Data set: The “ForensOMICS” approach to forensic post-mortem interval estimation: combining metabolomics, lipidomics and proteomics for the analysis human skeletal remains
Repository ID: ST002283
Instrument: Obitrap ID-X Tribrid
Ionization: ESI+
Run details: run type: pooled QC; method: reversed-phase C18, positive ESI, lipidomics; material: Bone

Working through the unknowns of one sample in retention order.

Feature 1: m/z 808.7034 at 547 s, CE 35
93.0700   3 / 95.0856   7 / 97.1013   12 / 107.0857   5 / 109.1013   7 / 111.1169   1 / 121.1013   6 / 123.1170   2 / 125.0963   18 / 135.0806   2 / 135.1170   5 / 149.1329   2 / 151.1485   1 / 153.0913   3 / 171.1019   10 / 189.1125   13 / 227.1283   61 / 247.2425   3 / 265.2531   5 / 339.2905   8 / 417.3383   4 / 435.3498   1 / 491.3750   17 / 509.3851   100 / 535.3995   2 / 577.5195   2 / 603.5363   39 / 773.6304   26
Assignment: Tentative composition C49H94NO7+. The spectrum may be mixed.
Peaks: 95.0856 = C7H11+; 97.1013 = C7H13+; 107.0857 = C8H11+; 109.1013 = C8H13+; 121.1013 = C9H13+; 125.0963 = C8H13O+; 135.1170 = C10H15+; 171.1019 = C9H15O3+; 189.1125 = C9H17O4+; 227.1283 = C12H19O4+; 265.2531 = C18H33O+; 339.2905 = C21H39O3+; 417.3383 = C27H45O3+; 509.3851 = C30H53O6+; 603.5363 = C39H71O4+

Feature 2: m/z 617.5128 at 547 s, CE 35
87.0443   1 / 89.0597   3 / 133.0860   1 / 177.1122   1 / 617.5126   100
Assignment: Tentative composition C37H70NaO5+.
Peaks: 87.0443 = C4H7O2+; 617.5126 = C37H70NaO5+ (precursor)

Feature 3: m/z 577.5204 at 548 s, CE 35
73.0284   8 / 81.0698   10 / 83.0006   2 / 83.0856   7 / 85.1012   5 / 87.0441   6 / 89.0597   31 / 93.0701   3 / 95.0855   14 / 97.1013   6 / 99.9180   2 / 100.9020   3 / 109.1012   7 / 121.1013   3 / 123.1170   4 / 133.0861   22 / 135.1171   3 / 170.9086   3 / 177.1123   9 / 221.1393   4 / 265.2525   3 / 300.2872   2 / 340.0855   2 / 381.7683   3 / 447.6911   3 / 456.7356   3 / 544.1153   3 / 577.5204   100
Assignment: C37H69O4+; most likely C37H70O5 as [M+H-H2O]+. No structure assigned. Likely class: Glycerolipids. Estimated probability 0.73.
Peaks: 73.0284 = C3H5O2+; 81.0698 = C6H9+; 83.0856 = C6H11+; 85.1012 = C6H13+; 87.0441 = C4H7O2+; 93.0701 = C7H9+; 95.0855 = C7H11+; 97.1013 = C7H13+; 109.1012 = C8H13+; 121.1013 = C9H13+; 123.1170 = C9H15+; 135.1171 = C10H15+; 265.2525 = C18H33O+; 577.5204 = C37H69O4+ (precursor)

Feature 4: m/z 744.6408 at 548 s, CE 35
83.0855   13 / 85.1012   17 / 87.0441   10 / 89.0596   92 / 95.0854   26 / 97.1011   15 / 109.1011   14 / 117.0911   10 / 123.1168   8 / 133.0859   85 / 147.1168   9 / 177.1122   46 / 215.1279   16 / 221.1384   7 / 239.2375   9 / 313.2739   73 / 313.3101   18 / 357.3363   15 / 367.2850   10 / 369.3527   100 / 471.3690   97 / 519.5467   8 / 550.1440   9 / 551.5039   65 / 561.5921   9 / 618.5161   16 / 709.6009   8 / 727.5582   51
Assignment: Small ions: 147.1168 C11H15+, 123.1168 C9H15+, 117.0911 C6H13O2+, 109.1011 C8H13+, 97.1011 C7H13+, 95.0854 C7H11+, 89.0596 C4H9O2+, 87.0441 C4H7O2+, 85.1012 C6H13+, 83.0855 C6H11+.

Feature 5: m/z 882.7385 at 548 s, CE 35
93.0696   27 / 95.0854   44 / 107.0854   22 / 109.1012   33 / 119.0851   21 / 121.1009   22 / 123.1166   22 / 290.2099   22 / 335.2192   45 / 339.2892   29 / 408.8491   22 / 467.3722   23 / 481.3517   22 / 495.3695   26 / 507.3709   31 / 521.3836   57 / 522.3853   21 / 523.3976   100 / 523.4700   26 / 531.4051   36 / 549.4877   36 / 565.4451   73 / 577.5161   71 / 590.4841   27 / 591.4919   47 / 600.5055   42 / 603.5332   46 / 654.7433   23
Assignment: Small ions: 123.1166 C9H15+, 121.1009 C9H13+, 119.0851 C9H11+, 109.1012 C8H13+, 107.0854 C8H11+, 95.0854 C7H11+, 93.0696 C7H9+. The spectrum may be mixed.

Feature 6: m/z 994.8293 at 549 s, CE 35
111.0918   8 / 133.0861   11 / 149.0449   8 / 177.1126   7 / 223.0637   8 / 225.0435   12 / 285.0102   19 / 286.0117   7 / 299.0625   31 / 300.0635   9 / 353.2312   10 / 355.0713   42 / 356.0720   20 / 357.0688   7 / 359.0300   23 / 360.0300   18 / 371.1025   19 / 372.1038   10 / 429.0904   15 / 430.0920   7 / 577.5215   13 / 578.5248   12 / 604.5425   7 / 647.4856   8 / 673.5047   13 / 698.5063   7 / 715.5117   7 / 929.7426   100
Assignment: Small ions: 111.0918 C6H11N2+.

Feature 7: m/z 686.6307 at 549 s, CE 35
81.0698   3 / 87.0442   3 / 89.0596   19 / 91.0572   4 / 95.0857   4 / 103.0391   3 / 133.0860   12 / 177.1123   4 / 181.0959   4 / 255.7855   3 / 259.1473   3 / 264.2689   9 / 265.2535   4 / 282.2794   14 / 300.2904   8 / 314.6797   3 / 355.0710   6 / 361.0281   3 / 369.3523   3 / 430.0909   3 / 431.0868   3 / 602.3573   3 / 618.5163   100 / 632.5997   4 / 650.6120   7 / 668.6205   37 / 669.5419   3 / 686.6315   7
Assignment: Composition C41H84NO6+; not identified further. This scan alone may not settle the call.

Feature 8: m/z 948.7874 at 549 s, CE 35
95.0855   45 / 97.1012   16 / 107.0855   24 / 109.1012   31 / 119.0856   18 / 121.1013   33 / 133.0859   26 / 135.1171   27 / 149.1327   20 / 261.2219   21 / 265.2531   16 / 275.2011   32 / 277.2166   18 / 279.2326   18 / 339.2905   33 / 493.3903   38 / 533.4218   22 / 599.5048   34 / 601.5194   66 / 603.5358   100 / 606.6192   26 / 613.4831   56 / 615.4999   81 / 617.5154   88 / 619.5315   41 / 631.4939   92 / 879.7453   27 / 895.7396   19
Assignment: Tentative composition C57H106NO9+. Estimated probability 0.55.
Peaks: 95.0855 = C7H11+; 97.1012 = C7H13+; 107.0855 = C8H11+; 109.1012 = C8H13+; 119.0856 = C9H11+; 121.1013 = C9H13+; 135.1171 = C10H15+; 149.1327 = C11H17+; 261.2219 = C18H29O+; 265.2531 = C18H33O+; 275.2011 = C18H27O2+; 277.2166 = C18H29O2+; 279.2326 = C18H31O2+; 339.2905 = C21H39O3+; 493.3903 = C30H53O5+; 533.4218 = C33H57O5+; 599.5048 = C39H67O4+; 601.5194 = C39H69O4+; 603.5358 = C39H71O4+; 606.6192 = C40H80NO2+; 615.4999 = C39H67O5+; 617.5154 = C39H69O5+; 619.5315 = C39H71O5+; 631.4939 = C39H67O6+; 895.7396 = C57H99O7+ (2 H2O + NH3 lost)

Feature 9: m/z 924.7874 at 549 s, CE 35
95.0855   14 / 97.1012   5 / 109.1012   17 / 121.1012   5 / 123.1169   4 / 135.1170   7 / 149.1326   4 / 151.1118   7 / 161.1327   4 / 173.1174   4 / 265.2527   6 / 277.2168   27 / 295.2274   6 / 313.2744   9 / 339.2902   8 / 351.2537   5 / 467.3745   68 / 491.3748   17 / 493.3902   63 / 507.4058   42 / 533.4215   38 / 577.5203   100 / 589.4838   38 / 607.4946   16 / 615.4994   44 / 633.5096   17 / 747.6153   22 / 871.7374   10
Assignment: Tentative composition C55H106NO9+.
Peaks: 95.0855 = C7H11+; 97.1012 = C7H13+; 109.1012 = C8H13+; 121.1012 = C9H13+; 123.1169 = C9H15+; 135.1170 = C10H15+; 151.1118 = C10H15O+; 265.2527 = C18H33O+; 277.2168 = C18H29O2+; 295.2274 = C18H31O3+; 313.2744 = C19H37O3+; 339.2902 = C21H39O3+; 351.2537 = C21H35O4+; 467.3745 = C28H51O5+; 491.3748 = C30H51O5+; 493.3902 = C30H53O5+; 507.4058 = C31H55O5+; 577.5203 = C37H69O4+; 607.4946 = C37H67O6+; 871.7374 = C55H99O7+ (2 H2O + NH3 lost)

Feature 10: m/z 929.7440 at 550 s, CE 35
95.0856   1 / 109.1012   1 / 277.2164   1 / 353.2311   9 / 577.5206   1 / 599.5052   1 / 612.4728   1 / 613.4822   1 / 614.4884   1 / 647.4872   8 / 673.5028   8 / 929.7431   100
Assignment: Tentative composition C55H102NaO9+.
Peaks: 95.0856 = C7H11+; 109.1012 = C8H13+; 277.2164 = C18H29O2+; 577.5206 = C37H69O4+; 599.5052 = C39H67O4+; 613.4822 = C37H66NaO5+; 673.5028 = C39H70NaO7+; 929.7431 = C55H102NaO9+ (precursor)

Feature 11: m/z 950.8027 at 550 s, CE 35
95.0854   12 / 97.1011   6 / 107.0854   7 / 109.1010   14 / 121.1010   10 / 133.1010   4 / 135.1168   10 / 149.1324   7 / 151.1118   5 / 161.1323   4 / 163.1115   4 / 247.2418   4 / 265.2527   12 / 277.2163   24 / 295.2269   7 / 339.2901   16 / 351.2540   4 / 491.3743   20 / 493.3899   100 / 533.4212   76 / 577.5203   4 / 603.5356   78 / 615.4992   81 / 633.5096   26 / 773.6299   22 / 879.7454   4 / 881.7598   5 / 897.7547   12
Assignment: Tentative composition C57H108NO9+.
Peaks: 95.0854 = C7H11+; 97.1011 = C7H13+; 107.0854 = C8H11+; 109.1010 = C8H13+; 121.1010 = C9H13+; 135.1168 = C10H15+; 149.1324 = C11H17+; 151.1118 = C10H15O+; 161.1323 = C12H17+; 163.1115 = C11H15O+; 265.2527 = C18H33O+; 277.2163 = C18H29O2+; 295.2269 = C18H31O3+; 339.2901 = C21H39O3+; 351.2540 = C21H35O4+; 491.3743 = C30H51O5+; 493.3899 = C30H53O5+; 533.4212 = C33H57O5+; 577.5203 = C37H69O4+; 603.5356 = C39H71O4+; 633.5096 = C39H69O6+; 879.7454 = C57H99O6+ (H9NO3 lost); 897.7547 = C57H101O7+ (2 H2O + NH3 lost)

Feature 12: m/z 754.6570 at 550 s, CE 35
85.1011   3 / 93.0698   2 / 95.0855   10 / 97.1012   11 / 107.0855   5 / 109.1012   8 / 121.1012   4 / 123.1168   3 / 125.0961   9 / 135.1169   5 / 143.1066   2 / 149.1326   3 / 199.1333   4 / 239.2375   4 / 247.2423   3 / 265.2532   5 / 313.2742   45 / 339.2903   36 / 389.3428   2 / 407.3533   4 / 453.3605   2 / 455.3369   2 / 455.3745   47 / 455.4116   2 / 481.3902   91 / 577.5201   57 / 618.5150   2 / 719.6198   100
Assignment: Tentative composition C45H88NO7+.
Peaks: 95.0855 = C7H11+; 97.1012 = C7H13+; 107.0855 = C8H11+; 109.1012 = C8H13+; 125.0961 = C8H13O+; 135.1169 = C10H15+; 199.1333 = C11H19O3+; 265.2532 = C18H33O+; 313.2742 = C19H37O3+; 339.2903 = C21H39O3+; 407.3533 = C26H47O3+; 455.3745 = C27H51O5+; 481.3902 = C29H53O5+; 577.5201 = C37H69O4+; 719.6198 = C45H83O6+ (H2O + NH3 lost)

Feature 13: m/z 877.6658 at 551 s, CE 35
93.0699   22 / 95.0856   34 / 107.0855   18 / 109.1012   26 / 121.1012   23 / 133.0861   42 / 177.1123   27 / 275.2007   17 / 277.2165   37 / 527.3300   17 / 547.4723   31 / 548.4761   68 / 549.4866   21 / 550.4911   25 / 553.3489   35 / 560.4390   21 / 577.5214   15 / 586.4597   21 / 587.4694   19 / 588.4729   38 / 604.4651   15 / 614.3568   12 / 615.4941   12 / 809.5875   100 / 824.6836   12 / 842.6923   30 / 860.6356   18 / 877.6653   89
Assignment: Small ions: 121.1012 C9H13+, 109.1012 C8H13+, 107.0855 C8H11+, 95.0856 C7H11+, 93.0699 C7H9+. The spectrum may be mixed.

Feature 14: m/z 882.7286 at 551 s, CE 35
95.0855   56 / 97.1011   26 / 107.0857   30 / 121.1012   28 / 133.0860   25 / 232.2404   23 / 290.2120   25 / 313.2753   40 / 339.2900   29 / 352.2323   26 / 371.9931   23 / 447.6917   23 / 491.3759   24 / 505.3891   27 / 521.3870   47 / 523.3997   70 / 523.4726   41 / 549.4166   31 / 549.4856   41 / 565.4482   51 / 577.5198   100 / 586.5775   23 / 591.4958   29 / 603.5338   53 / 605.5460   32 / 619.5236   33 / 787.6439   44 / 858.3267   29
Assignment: Small ions: 121.1012 C9H13+, 107.0857 C8H11+, 97.1011 C7H13+, 95.0855 C7H11+.

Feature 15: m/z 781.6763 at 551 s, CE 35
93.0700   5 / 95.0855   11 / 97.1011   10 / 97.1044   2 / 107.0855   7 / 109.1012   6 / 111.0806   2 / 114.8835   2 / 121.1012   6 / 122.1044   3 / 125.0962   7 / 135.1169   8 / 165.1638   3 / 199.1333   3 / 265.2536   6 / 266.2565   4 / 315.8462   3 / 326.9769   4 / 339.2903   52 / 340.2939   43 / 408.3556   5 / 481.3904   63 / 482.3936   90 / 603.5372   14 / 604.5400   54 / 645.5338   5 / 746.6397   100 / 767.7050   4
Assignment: C47H90NO7+; most likely C47H86O7 as [M+NH4]+. No structure assigned. Likely class: Glycerolipids. What was isolated is the M+1 isotope of that ion. Estimated probability 0.92.

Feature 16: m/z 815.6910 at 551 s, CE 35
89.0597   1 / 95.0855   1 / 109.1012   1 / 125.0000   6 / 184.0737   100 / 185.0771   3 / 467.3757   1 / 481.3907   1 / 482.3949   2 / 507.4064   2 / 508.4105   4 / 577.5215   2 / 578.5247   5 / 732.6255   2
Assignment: A weak lead: SM 42:2;O2, C47H93N2O6P, [M+H]+. What was isolated is the M+2 isotope of that ion. Estimated probability 0.57.

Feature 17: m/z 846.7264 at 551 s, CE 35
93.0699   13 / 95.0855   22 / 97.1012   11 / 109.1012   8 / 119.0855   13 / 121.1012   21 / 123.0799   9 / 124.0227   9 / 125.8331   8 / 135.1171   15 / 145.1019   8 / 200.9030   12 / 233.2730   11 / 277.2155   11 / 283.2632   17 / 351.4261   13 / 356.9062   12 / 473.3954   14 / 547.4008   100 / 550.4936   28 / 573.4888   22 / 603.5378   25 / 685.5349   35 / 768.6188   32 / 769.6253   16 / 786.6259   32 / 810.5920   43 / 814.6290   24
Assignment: Small ions: 145.1019 C11H13+, 135.1171 C10H15+, 121.1012 C9H13+, 119.0855 C9H11+, 109.1012 C8H13+, 97.1012 C7H13+, 95.0855 C7H11+, 93.0699 C7H9+.

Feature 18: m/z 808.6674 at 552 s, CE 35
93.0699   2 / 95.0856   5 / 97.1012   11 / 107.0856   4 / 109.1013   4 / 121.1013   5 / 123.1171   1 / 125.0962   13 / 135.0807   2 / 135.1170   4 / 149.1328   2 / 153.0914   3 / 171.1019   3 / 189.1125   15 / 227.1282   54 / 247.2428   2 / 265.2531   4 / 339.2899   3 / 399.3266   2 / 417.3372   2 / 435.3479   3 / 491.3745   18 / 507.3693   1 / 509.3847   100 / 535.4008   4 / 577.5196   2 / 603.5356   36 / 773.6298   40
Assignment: Tentative composition C48H90NO8+.
Peaks: 95.0856 = C7H11+; 97.1012 = C7H13+; 107.0856 = C8H11+; 109.1013 = C8H13+; 121.1013 = C9H13+; 125.0962 = C8H13O+; 189.1125 = C9H17O4+; 227.1282 = C12H19O4+; 265.2531 = C18H33O+; 491.3745 = C30H51O5+; 509.3847 = C30H53O6+; 603.5356 = C39H71O4+; 773.6298 = C48H85O7+ (H2O + NH3 lost)

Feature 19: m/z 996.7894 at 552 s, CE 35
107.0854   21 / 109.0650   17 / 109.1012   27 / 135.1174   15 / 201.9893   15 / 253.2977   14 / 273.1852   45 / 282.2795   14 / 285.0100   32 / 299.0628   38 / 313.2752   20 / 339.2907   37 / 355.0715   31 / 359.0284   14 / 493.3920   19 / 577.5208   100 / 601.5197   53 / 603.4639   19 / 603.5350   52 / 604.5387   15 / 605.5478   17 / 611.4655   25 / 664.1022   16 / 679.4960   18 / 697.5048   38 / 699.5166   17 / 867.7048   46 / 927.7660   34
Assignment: Small ions: 135.1174 C10H15+, 109.1012 C8H13+, 109.0650 C7H9O+, 107.0854 C8H11+.
